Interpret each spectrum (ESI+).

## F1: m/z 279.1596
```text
149.0237	100 (C8H5O3+)
279.1562	26
261.1863	6
261.1498	5 (C16H21O3+)
137.0963	5 (C9H13O+)
121.1017	5 (C9H13+)
109.1016	5 (C8H13+)
123.1174	4 (C9H15+)
219.1376	4 (C14H19O2+)
177.1261	4
139.1119	3
95.0857	3
243.1367	3
146.0625	3
```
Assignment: Ion C16H23O4+, likely [M+H]+ of C16H22O4; structure open. (p = 1.00). Retention time: 256 s.
Ranked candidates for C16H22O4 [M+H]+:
  Dibutyl phthalate, CCCCOC(=O)c1ccccc1C(=O)OCCCC: 0.27
  Octyl hydrogen phthalate, CCCCCCCCOC(=O)c1ccccc1C(=O)O: 0.09
  Diisobutyl phthalate, CC(C)COC(=O)c1ccccc1C(=O)OCC(C)C: 0.07
  MEHP, CCCCC(CC)COC(=O)c1ccccc1C(=O)O: 0.07
  Di-tert-butyl phthalate, CC(C)(C)OC(=O)c1ccccc1C(=O)OC(C)(C)C: 0.03
  none of these: 0.47

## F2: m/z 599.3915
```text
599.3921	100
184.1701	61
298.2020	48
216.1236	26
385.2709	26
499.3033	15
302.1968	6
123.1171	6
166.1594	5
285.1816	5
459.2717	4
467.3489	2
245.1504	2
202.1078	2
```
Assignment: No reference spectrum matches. Formula candidates: C31H55N2O9+ (score 0.69, explains 98%). Under C31H55N2O9+: peaks explained: 499.3033 C25H43N2O8+, 459.2717 C22H39N2O8+, 385.2709 C20H37N2O5+, 302.1968 C15H28NO5+, 298.2020 C16H28NO4+, 285.1816 C14H25N2O4+, 216.1236 C10H18NO4+, 184.1701 C11H22NO+, 166.1594 C11H20N+, 123.1171 C9H15+. Retention time: 273 s.

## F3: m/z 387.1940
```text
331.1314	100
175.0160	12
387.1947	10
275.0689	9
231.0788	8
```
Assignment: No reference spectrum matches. Formula candidates: C19H32O6P+ (score 0.39, explains 100%). Neutral losses: C4H8 to 331.1314. Retention time: 253 s.

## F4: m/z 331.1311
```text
331.1317	100 (precursor)
175.0161	63 (C6H8O4P+)
231.0789	19 (C10H16O4P+)
275.0691	18 (C11H16O6P+)
227.0478	5 (C10H12O4P+)
101.0599	5 (C5H9O2+)
181.0266	2
```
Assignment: Best ion formula, uncertain: C15H24O6P+. (p = 0.50). Retention time: 273 s.
Ranked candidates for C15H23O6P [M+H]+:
  CCCCOP(=O)(OCC1(CO)COC1)Oc1ccccc1 (in silico): 0.15
  none of these: 0.85

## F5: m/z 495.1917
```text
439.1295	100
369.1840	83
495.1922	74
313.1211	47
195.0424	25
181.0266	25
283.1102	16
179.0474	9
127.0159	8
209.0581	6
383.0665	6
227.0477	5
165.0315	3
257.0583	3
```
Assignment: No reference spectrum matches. Formula candidates: C21H37O9P2+ (score 0.82, explains 100%). If right, neutral C21H36O9P2, [M+H]+. Under C21H37O9P2+: fragment formulas: 439.1295 C17H29O9P2+, 383.0665 C13H21O9P2+, 369.1840 C19H30O5P+, 313.1211 C15H22O5P+, 283.1102 C14H20O4P+, 227.0477 C10H12O4P+, 209.0581 C7H14O5P+, 195.0424 C6H12O5P+, 181.0266 C5H10O5P+, 179.0474 C6H12O4P+, 127.0159 C2H8O4P+. Neutral losses: C4H8 to 439.1295. Retention time: 271 s.

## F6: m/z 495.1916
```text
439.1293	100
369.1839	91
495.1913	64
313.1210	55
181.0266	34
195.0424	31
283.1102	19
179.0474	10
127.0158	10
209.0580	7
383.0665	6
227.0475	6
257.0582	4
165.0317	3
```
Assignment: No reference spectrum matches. Formula candidates: C21H37O9P2+ (score 0.83, explains 100%). If right, neutral C21H36O9P2, [M+H]+. Under C21H37O9P2+: peaks explained: 439.1293 C17H29O9P2+, 383.0665 C13H21O9P2+, 369.1839 C19H30O5P+, 313.1210 C15H22O5P+, 283.1102 C14H20O4P+, 257.0582 C11H14O5P+, 227.0475 C10H12O4P+, 209.0580 C7H14O5P+, 195.0424 C6H12O5P+, 181.0266 C5H10O5P+, 179.0474 C6H12O4P+, 127.0158 C2H8O4P+. Neutral losses: C4H8 to 439.1293. Retention time: 250 s.

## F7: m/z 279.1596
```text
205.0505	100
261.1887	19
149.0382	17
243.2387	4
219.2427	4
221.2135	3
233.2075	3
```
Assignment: Ion formula C16H23O4+; adduct and structure open. This scan alone may not settle the call. Much of the strong signal is not assigned to this ion. Retention time: 257 s.

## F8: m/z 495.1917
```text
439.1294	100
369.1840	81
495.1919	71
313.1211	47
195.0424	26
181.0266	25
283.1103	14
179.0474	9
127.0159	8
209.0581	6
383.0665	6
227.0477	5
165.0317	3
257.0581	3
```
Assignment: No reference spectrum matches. Formula candidates: C21H37O9P2+ (score 0.83, explains 100%). If right, neutral C21H36O9P2, [M+H]+. Under C21H37O9P2+: peaks explained: 439.1294 C17H29O9P2+, 383.0665 C13H21O9P2+, 369.1840 C19H30O5P+, 313.1211 C15H22O5P+, 283.1103 C14H20O4P+, 227.0477 C10H12O4P+, 209.0581 C7H14O5P+, 195.0424 C6H12O5P+, 181.0266 C5H10O5P+, 179.0474 C6H12O4P+, 127.0159 C2H8O4P+. Neutral losses: C4H8 to 439.1294. Retention time: 260 s.

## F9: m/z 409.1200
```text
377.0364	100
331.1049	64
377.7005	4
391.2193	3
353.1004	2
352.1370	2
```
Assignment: Likely metal adduct ion. This scan alone may not settle the call. (p = 0.79). Retention time: 256 s.

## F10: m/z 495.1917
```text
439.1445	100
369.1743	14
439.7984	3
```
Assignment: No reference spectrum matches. Formula candidates: C22H31N4O7S+ (score 0.18, explains 91%). Retention time: 260 s.

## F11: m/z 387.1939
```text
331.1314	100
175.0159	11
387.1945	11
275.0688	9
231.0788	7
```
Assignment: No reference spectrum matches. Formula candidates: C19H32O6P+ (score 0.46, explains 100%). Neutral losses: C4H8 to 331.1314. Retention time: 262 s.

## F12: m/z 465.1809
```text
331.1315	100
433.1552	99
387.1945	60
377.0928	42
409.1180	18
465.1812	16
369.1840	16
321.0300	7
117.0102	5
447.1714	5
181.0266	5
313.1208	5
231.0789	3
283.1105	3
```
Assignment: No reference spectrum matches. Formula candidates: C20H35O8P2+ (score 0.64, explains 100%). If right, neutral C20H34O8P2, [M+H]+. Under C20H35O8P2+: fragment formulas: 447.1714 C20H33O7P2+, 433.1552 C19H31O7P2+, 409.1180 C16H27O8P2+, 377.0928 C15H23O7P2+, 369.1840 C19H30O5P+, 321.0300 C11H15O7P2+, 313.1208 C15H22O5P+, 181.0266 C5H10O5P+. Neutral losses: CH4O to 433.1552, C4H8 to 409.1180. Retention time: 262 s.

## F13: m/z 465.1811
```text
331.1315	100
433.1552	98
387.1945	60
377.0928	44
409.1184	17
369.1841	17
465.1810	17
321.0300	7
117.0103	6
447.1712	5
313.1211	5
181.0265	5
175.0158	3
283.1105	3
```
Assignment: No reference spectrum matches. Formula candidates: C20H35O8P2+ (score 0.63, explains 98%). If right, neutral C20H34O8P2, [M+H]+. Under C20H35O8P2+: fragments: 447.1712 C20H33O7P2+, 433.1552 C19H31O7P2+, 409.1184 C16H27O8P2+, 377.0928 C15H23O7P2+, 369.1841 C19H30O5P+, 321.0300 C11H15O7P2+, 313.1211 C15H22O5P+, 181.0265 C5H10O5P+. Neutral losses: CH4O to 433.1552, C4H8 to 409.1184. Retention time: 252 s.

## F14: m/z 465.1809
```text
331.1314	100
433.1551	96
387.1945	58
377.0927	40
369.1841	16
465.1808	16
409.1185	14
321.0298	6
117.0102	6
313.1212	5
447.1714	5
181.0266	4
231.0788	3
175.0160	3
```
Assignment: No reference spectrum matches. Formula candidates: C20H35O8P2+ (score 0.63, explains 100%). If right, neutral C20H34O8P2, [M+H]+. Under C20H35O8P2+: fragment formulas: 447.1714 C20H33O7P2+, 433.1551 C19H31O7P2+, 409.1185 C16H27O8P2+, 377.0927 C15H23O7P2+, 369.1841 C19H30O5P+, 321.0298 C11H15O7P2+, 313.1212 C15H22O5P+, 181.0266 C5H10O5P+. Neutral losses: CH4O to 433.1551, C4H8 to 409.1185. Retention time: 271 s.

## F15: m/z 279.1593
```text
149.0238	100 (C8H5O3+)
279.1556	24
261.1475	6
209.0965	5 (C15H13O+)
109.1014	5 (C8H13+)
261.1839	5
95.0856	5 (C7H11+)
137.0967	5 (C9H13O+)
162.0415	5
237.1281	4
123.0800	4
221.1162	4
261.2212	3
233.1532	3
```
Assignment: Ion C16H23O4+, likely [M+H]+ of C16H22O4; structure open. (p = 0.94). Retention time: 269 s.
Ranked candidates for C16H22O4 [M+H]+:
  Dibutyl phthalate, CCCCOC(=O)c1ccccc1C(=O)OCCCC: 0.30
  Diisobutyl phthalate, CC(C)COC(=O)c1ccccc1C(=O)OCC(C)C: 0.07
  MEHP, CCCCC(CC)COC(=O)c1ccccc1C(=O)O: 0.05
  none of these: 0.58

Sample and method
Organism: Homo sapiens
Mass spectrometer: LTQ Velos ETD
Material: cerebrospinal fluid
Clinical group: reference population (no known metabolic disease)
Method: lipidomics LC-MS/MS positive mode
Title: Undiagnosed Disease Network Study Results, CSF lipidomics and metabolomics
